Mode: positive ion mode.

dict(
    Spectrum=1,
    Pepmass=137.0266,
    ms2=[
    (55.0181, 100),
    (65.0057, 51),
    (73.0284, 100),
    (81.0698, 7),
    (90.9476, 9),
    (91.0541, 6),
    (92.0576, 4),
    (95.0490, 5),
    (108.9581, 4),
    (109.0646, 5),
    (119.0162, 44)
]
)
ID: Likely 3-methylsulfinylpropanoic acid, C[S+]([O-])CCC(=O)O (C4H8O3S, [M+H]+). Likely class: Sulfoxides. Observed at 2.8 min.
Peak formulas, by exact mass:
- 55.0181 = C3H3O+ (loss of CH6O2S)
- 65.0057 = CH5OS+ (loss of C3H4O2)
- 73.0284 = C3H5O2+ (loss of CH4OS)
- 119.0162 = C4H7O2S+ (loss of H2O)
Possible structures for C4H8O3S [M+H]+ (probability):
- 3-methylsulfinylpropanoic acid, C[S+]([O-])CCC(=O)O (72%)
- something else (28%)

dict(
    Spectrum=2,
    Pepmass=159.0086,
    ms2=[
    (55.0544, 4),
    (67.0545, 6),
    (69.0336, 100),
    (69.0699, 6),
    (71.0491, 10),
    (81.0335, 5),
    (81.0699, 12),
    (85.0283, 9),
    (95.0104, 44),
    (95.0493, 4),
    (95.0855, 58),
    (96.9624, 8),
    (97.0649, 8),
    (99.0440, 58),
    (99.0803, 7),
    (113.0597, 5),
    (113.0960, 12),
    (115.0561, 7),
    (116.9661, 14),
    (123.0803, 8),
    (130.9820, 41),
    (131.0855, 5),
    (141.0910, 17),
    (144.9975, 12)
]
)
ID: The ion is C4H8NaO3S+. Another ion of the same compound would help confirm this. Much of the strong signal is not assigned to this ion. Observed at 2.8 min.

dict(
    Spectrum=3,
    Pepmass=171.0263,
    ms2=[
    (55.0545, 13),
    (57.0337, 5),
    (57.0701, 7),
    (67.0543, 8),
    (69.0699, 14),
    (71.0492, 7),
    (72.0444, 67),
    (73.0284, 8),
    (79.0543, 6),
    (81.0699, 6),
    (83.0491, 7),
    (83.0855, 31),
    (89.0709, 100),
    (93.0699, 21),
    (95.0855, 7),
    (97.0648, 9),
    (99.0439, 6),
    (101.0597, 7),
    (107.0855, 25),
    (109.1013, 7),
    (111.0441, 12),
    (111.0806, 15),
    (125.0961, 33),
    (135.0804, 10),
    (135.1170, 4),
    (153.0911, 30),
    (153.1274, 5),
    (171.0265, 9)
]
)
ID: Best ion formula, uncertain: C5H8NaO5+. Much of the strong signal is not assigned to this ion. Observed at 2.8 min.

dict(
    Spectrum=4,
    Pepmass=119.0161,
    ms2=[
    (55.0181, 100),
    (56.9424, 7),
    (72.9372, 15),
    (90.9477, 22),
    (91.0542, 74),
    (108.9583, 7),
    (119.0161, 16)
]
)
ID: The ion is C4H7O2S+. Another ion of the same compound would help confirm this. Observed at 2.8 min.

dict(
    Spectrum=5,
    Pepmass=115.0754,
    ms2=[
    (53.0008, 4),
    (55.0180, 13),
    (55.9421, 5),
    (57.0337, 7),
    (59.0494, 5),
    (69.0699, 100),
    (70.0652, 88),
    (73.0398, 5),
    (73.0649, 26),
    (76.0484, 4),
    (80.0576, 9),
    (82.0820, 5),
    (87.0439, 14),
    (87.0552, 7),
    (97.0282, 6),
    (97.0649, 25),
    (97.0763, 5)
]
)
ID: Losses from the precursor: H2O to 97.0649, C2H4 to 87.0439, C2H2O to 73.0649, CH2O2 to 69.0699. Small ions: 97.0649 C6H9O+, 87.0552 C3H7N2O+, 87.0439 C4H7O2+, 73.0649 C4H9O+, 70.0652 C4H8N+, 69.0699 C5H9+, 59.0494 C3H7O+, 57.0337 C3H5O+, 55.0180 C3H3O+. Commonly read as 70.0652 (proline immonium), though other structures fit. Observed at 2.8 min.

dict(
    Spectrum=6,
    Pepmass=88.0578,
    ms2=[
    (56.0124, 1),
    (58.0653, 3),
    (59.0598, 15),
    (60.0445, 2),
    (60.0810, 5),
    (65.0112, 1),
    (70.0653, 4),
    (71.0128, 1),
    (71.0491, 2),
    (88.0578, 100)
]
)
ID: No annotation. Observed at 2.8 min.

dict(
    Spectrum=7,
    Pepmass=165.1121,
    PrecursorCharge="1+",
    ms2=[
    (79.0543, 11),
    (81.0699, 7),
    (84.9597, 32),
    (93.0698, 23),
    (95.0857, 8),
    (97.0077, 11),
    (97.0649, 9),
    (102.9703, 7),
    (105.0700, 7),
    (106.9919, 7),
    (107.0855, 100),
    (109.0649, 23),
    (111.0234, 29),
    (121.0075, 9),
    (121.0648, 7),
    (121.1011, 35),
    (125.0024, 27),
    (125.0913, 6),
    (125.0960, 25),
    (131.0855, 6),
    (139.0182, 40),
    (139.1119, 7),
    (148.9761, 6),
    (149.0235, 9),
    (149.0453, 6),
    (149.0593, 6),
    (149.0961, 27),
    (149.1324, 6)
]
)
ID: Unassigned. Observed at 2.8 min.

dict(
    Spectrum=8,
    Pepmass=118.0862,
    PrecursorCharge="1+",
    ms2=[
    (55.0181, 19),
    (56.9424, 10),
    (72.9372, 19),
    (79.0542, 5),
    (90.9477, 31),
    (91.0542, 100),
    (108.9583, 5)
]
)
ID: Best ion formula, uncertain: C5H12NO2+. Much of the strong signal is not assigned to this ion. Observed at 2.8 min.

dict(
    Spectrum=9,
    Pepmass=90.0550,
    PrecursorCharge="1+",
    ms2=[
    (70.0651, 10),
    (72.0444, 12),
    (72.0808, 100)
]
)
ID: The ion is C3H8NO2+. Observed at 2.9 min.

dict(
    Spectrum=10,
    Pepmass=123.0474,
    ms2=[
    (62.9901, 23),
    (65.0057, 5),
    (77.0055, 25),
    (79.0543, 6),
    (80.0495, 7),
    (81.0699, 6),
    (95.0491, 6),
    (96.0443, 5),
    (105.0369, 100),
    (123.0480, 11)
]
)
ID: Losses from the precursor: H2O to 105.0369, C2H6O to 77.0055. Ranked ion formulas (unconfirmed): C4H11O2S+ (56% of fragment height). If right, neutral C4H10O2S, [M+H]+. Assuming C4H11O2S+: peaks explained: 105.0369 C4H9OS+, 77.0055 C2H5OS+, 65.0057 CH5OS+, 62.9901 CH3OS+. Observed at 2.9 min.

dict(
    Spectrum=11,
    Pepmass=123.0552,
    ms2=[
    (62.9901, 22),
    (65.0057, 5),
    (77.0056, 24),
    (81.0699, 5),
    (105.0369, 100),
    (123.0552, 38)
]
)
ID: The ion is C6H7N2O+. This scan alone may not settle the call. Much of the strong signal is not assigned to this ion. Observed at 2.9 min.

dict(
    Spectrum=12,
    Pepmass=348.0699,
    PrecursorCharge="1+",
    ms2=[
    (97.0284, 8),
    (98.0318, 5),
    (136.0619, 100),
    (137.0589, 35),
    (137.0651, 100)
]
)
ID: Likely adenosine 5'-monophosphate, Nc1ncnc2c1ncn2C1OC(COP(=O)(O)O)C(O)C1O or a close isomer (C10H14N5O7P, [M+H]+). Likely class: Purine nucleotides. Observed at 2.9 min.
Peak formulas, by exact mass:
- 97.0284 = C5H5O2+
- 136.0619 = C5H6N5+
Possible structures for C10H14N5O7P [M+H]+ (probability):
- adenosine 5'-monophosphate, Nc1ncnc2c1ncn2C1OC(COP(=O)(O)O)C(O)C1O (27%)
- 2'-Adenylic acid, Nc1ncnc2c1ncn2C1OC(CO)C(O)C1OP(=O)(O)O (8%)
- 3'-AMP, Nc1ncnc2c1ncn2C1OC(CO)C(OP(=O)(O)O)C1O (4%)
- Alpha-adenosine monophosphate, Nc1ncnc2ncn(C3OC(COP(=O)(O)O)C(O)C3O)c12 (3%)
- 7-(5-O-phosphono-ribofuranosyl)-7H-purin-2-amine, N=c1nc2ncn(C3OC(COP(=O)(O)O)C(O)C3O)c2c[nH]1 (3%)
- something else (55%)

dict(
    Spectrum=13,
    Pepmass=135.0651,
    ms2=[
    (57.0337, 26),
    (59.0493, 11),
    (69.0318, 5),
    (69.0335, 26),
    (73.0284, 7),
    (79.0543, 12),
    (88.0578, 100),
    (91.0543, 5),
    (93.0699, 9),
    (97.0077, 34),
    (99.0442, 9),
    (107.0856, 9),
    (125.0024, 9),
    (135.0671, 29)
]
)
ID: C5H11O4+; most likely C5H10O4 as [M+H]+. No structure assigned. Observed at 3.0 min.

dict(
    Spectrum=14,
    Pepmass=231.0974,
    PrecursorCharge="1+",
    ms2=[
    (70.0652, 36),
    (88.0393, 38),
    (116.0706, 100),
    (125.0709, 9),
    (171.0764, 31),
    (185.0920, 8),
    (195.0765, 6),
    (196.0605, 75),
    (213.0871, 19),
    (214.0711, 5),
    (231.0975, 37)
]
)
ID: Likely Aspartyl-proline, NC(CC(=O)O)C(=O)N1CCCC1C(=O)O or a close isomer (C9H14N2O5, [M+H]+). Observed at 3.0 min.
Peak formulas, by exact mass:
- 70.0652 = C4H8N+ (loss of C5H7NO5)
- 88.0393 = C3H6NO2+ (loss of C6H9NO3)
- 116.0706 = C5H10NO2+ (loss of C4H5NO3)
- 125.0709 = C6H9N2O+ (loss of C3H6O4)
- 171.0764 = C7H11N2O3+ (loss of C2H4O2)
- 185.0920 = C8H13N2O3+ (loss of CH2O2)
- 195.0765 = C9H11N2O3+ (loss of 2 H2O)
- 196.0605 = C9H10NO4+ (loss of H2O + NH3)
- 213.0871 = C9H13N2O4+ (loss of H2O)
- 214.0711 = C9H12NO5+ (loss of NH3)
- 231.0975 = C9H15N2O5+ precursor
Possible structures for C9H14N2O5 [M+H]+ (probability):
- Aspartyl-proline, NC(CC(=O)O)C(=O)N1CCCC1C(=O)O (71%)
- something else (29%)

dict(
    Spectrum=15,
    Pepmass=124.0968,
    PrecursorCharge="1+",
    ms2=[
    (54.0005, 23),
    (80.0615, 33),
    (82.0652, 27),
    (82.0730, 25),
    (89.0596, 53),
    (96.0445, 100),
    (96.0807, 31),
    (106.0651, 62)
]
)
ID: Losses from the precursor: H2O + NH3 to 89.0596. Observed at 3.0 min.

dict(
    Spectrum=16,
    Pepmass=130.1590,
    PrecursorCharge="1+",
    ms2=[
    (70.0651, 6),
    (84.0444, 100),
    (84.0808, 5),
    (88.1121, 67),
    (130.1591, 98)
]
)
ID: The ion is C8H20N+. Observed at 3.0 min.

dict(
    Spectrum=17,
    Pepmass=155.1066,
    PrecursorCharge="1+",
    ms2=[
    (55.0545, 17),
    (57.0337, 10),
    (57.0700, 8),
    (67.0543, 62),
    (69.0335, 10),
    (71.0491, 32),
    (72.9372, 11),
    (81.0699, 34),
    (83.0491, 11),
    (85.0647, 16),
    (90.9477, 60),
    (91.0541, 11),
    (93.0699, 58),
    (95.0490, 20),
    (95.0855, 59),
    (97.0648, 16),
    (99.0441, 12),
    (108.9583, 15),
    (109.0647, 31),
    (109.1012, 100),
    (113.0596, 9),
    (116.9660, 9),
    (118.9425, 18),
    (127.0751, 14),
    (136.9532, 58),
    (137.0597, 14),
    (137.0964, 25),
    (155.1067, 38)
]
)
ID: C9H15O2+; most likely C9H14O2 as [M+H]+. No structure assigned. Observed at 3.1 min.
Peak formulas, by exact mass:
- 55.0545 = C4H7+ (loss of C5H8O2)
- 57.0337 = C3H5O+ (loss of C6H10O)
- 57.0700 = C4H9+ (loss of C5H6O2)
- 67.0543 = C5H7+ (loss of C4H8O2)
- 69.0335 = C4H5O+ (loss of C5H10O)
- 71.0491 = C4H7O+ (loss of C5H8O)
- 81.0699 = C6H9+ (loss of C3H6O2)
- 83.0491 = C5H7O+ (loss of C4H8O)
- 85.0647 = C5H9O+ (loss of C4H6O)
- 91.0541 = C7H7+ (loss of C2H8O2)
- 93.0699 = C7H9+ (loss of C2H6O2)
- 95.0490 = C6H7O+ (loss of C3H8O)
- 95.0855 = C7H11+ (loss of C2H4O2)
- 97.0648 = C6H9O+ (loss of C3H6O)
- 99.0441 = C5H7O2+ (loss of C4H8)
- 109.0647 = C7H9O+ (loss of C2H6O)
- 109.1012 = C8H13+ (loss of CH2O2)
- 113.0596 = C6H9O2+ (loss of C3H6)
- 127.0751 = C7H11O2+ (loss of C2H4)
- 137.0964 = C9H13O+ (loss of H2O)
- 155.1067 = C9H15O2+ precursor

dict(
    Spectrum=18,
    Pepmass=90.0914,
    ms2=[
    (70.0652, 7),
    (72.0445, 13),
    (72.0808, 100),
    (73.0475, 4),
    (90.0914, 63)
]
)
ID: Tentatively Dimethylethanolamine, CN(C)CCO or a related isomer (C4H11NO, [M+H]+). Likely class: Organonitrogen compounds. Observed at 3.1 min.
Peak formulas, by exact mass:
- 72.0808 = C4H10N+ (loss of H2O)
- 90.0914 = C4H12NO+ precursor
Possible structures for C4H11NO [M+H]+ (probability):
- Dimethylethanolamine, CN(C)CCO (45%)
- something else (55%)

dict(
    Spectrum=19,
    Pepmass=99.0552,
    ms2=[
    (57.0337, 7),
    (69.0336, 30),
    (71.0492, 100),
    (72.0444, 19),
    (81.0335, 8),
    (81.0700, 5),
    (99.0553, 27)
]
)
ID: C4H7N2O+; most likely C4H6N2O as [M+H]+. No structure assigned. Observed at 3.1 min.

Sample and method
Acquired on: Q Exactive HF
Run type: pooled QC
Method: reverse phase, positive mode, data dependent acquisition, Q Exactive HF
Dataset: Komagataella phaffii metabolites RP MeOH
Keywords: yeast, RP, metabolites
